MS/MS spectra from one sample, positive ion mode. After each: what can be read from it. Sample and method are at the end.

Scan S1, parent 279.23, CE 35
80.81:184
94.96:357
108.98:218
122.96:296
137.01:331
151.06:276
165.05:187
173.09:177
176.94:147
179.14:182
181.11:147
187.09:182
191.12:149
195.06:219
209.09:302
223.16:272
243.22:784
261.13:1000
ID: Best ion formula, uncertain: C18H31O2+. The call may need more than this one scan. RT = 5332 s

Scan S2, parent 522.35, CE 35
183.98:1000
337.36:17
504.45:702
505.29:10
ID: Best ion formula, uncertain: C26H53NO7P+. The call may need more than this one scan. RT = 5373 s

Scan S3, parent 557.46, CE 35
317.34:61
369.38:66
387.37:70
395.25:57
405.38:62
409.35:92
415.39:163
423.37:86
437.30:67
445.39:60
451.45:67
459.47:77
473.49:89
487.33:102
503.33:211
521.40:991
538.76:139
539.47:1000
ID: Best ion formula, uncertain: C36H61O4+. The call may need more than this one scan. RT = 5306 s

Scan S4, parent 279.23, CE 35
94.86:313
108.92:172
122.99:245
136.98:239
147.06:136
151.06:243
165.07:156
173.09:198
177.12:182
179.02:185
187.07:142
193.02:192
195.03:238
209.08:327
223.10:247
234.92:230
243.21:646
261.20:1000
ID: Best ion formula, uncertain: C18H31O2+. The call may need more than this one scan. RT = 5358 s

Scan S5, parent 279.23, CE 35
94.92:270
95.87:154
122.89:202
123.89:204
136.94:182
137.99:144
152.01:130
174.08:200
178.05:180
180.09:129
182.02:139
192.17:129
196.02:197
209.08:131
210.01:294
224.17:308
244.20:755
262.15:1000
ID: Best ion formula, uncertain: C18H31O2+. The call may need more than this one scan. RT = 5307 s

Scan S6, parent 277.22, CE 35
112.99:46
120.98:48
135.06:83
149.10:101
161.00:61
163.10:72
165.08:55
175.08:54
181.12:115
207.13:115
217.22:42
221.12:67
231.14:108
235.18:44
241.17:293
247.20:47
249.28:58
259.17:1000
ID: Best ion formula, uncertain: C18H29O2+. The call may need more than this one scan. RT = 5302 s

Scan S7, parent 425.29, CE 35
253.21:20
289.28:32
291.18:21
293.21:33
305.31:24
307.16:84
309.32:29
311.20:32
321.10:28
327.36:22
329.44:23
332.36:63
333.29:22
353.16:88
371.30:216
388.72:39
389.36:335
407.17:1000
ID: Best ion formula, uncertain: C24H41O6+. The call may need more than this one scan. RT = 5358 s

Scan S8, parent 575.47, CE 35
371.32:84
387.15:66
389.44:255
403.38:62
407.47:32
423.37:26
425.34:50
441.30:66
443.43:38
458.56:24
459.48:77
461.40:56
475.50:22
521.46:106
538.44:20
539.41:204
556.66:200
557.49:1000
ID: Best ion formula, uncertain: C36H63O5+. The call may need more than this one scan. RT = 5298 s

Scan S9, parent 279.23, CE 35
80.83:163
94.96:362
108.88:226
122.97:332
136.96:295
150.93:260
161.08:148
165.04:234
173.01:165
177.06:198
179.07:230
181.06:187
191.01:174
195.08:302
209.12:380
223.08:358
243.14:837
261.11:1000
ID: Best ion formula, uncertain: C18H31O2+. The call may need more than this one scan. RT = 5297 s

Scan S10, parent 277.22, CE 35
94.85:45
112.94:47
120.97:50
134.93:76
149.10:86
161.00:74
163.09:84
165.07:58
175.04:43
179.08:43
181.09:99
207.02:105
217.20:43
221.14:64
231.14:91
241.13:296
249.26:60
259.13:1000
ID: Best ion formula, uncertain: C18H29O2+. The call may need more than this one scan. RT = 5297 s

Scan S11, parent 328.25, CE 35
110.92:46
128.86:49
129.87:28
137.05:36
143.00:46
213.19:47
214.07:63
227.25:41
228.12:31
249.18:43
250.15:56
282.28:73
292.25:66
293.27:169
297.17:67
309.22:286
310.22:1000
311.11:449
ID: Best ion formula, uncertain: C18H34NO4+. The call may need more than this one scan. RT = 5321 s

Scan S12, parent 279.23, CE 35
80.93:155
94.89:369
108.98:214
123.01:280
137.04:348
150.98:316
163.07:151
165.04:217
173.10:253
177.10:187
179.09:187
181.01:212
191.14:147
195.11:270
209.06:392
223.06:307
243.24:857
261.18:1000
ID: Best ion formula, uncertain: C18H31O2+. The call may need more than this one scan. RT = 5301 s

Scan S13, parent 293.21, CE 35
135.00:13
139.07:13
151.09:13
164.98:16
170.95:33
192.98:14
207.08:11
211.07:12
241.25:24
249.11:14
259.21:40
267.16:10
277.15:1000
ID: Best ion formula, uncertain: C18H29O3+. The call may need more than this one scan. RT = 5333 s

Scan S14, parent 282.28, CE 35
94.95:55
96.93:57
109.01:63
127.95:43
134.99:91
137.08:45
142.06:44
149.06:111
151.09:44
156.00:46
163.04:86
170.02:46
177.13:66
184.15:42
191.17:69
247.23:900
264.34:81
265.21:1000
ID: Best ion formula, uncertain: C18H36NO+. The call may need more than this one scan. RT = 5381 s

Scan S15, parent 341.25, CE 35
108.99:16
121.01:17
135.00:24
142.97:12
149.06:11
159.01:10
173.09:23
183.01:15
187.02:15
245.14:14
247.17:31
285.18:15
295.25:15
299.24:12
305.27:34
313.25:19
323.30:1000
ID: Best ion formula, uncertain: C23H33O2+. The call may need more than this one scan. RT = 5378 s

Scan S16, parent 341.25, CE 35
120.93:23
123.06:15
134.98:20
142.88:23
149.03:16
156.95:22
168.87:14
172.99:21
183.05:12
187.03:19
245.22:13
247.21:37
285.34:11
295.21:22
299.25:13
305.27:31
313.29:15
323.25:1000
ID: Best ion formula, uncertain: C23H33O2+. The call may need more than this one scan. RT = 5349 s

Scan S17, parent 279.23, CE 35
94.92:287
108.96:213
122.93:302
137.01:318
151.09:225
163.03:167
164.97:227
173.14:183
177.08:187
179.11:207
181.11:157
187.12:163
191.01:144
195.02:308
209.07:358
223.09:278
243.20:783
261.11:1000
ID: Best ion formula, uncertain: C18H31O2+. The call may need more than this one scan. RT = 5329 s

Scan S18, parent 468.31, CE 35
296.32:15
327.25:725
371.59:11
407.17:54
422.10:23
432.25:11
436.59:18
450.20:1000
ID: Best ion formula, uncertain: C22H47NO7P+. The call may need more than this one scan. RT = 5389 s

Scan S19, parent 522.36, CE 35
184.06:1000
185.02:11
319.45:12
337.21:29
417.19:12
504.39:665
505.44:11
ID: Best ion formula, uncertain: C26H53NO7P+. The call may need more than this one scan. Estimated probability 0.80. RT = 5363 s

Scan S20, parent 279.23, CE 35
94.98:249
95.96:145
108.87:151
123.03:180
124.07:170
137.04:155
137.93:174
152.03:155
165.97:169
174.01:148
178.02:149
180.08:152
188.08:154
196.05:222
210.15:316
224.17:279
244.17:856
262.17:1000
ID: Best ion formula, uncertain: C18H31O2+. The call may need more than this one scan. RT = 5273 s

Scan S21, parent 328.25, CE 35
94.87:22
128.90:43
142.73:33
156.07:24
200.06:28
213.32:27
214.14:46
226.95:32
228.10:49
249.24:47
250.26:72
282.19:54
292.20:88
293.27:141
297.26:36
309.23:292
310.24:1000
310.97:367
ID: Best ion formula, uncertain: C18H34NO4+. The call may need more than this one scan. Estimated probability 0.83. RT = 5317 s

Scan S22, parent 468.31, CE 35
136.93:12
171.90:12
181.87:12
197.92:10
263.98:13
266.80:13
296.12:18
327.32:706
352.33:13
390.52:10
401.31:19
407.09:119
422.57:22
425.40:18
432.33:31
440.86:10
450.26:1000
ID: Best ion formula, uncertain: C22H47NO7P+. The call may need more than this one scan. RT = 5385 s

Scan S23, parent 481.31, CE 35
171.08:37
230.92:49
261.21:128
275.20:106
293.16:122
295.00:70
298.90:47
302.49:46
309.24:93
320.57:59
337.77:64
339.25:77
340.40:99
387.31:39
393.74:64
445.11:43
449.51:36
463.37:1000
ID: Best ion formula, uncertain: C27H45O7+. The call may need more than this one scan. RT = 5333 s

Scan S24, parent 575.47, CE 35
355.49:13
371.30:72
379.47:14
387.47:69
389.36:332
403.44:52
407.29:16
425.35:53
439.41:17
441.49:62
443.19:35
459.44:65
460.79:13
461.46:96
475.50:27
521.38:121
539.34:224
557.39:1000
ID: Best ion formula, uncertain: C36H63O5+. The call may need more than this one scan. RT = 5293 s

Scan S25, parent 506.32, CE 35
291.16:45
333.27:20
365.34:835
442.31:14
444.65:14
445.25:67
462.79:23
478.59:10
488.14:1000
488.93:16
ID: Best ion formula, uncertain: C25H49NO7P+. The call may need more than this one scan. RT = 5362 s

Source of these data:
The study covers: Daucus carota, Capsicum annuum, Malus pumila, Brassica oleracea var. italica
MS platform: LTQ-FT (Thermo Fisher Scientific)
This injection: isolate: KDRI2022_SE62_KP006; organism: Solanum melongena; tissue: fruit
Dataset: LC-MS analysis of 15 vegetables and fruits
